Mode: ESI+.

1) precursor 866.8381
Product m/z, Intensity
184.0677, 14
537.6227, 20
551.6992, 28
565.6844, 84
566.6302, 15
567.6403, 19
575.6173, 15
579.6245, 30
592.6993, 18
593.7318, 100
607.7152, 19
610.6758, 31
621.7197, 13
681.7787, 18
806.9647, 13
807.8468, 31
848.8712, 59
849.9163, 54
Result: Best ion formula, uncertain: C55H110NO5+. The selected precursor is its M+2 isotope peak. Retention time: 4360 s.

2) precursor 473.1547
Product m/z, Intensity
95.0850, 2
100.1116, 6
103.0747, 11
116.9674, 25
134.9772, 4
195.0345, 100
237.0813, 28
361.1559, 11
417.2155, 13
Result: Fragments with one fitting formula: 103.0747 C5H11O2+, 100.1116 C6H14N+. No formula scored well. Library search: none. Retention time: 4390 s.

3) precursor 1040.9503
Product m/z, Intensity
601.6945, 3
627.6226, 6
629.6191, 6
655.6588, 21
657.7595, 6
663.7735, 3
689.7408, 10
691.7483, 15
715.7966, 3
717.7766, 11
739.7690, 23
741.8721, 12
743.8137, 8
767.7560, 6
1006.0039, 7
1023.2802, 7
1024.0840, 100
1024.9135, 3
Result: Best ion formula, uncertain: C67H126NO6+. Much of the strong signal is not assigned to this ion. Retention time: 4418 s.

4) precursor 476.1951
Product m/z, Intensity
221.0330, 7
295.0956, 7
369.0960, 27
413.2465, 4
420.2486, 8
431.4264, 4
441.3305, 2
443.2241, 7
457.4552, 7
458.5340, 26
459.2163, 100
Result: Reads as siloxane background ion. This scan alone may not settle the call. Retention time: 4454 s.

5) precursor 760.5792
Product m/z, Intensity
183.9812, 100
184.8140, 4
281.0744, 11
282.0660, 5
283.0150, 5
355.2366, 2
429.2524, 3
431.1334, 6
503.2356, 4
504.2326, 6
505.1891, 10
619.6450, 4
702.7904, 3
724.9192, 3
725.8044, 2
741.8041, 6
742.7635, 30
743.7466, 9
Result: Ion formula C42H83NO8P+; adduct and structure open. This scan alone may not settle the call. Retention time: 4533 s.

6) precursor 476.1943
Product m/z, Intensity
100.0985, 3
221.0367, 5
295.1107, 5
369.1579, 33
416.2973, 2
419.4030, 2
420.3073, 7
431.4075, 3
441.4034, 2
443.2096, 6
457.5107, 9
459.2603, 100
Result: Reads as siloxane background ion. This scan alone may not settle the call. Retention time: 4553 s.

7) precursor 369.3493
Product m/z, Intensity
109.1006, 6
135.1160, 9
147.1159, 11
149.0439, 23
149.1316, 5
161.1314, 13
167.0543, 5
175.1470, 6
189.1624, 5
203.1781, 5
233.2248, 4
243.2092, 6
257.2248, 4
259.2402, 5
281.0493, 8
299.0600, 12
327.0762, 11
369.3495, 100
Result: Fragments with one fitting formula: 161.1314 C12H17+, 149.1316 C11H17+, 147.1159 C11H15+, 135.1160 C10H15+, 109.1006 C8H13+. No formula scored well. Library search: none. Retention time: 4589 s.

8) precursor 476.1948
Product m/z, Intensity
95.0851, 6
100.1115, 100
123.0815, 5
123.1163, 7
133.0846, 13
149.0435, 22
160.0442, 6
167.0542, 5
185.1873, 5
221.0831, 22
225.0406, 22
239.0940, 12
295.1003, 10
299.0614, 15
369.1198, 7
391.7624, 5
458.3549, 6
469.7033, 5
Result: Reads as siloxane background ion. Retention time: 4614 s.

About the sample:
Organism: Mus musculus
Mass spectrometer: LTQ Orbitrap Velos Pro
Preparation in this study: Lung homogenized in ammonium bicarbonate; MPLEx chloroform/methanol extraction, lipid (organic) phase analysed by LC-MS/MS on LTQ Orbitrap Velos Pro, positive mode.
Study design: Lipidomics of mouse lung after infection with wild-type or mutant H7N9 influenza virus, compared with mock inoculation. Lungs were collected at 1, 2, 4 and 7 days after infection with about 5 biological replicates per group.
Sample metadata: time: 7 days; material: lung; method: lipidomics LC-MS/MS positive mode, LTQ Orbitrap Velos Pro
Data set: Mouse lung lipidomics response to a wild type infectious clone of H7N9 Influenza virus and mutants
Keywords: omics, lipidomics, H7N9
MassIVE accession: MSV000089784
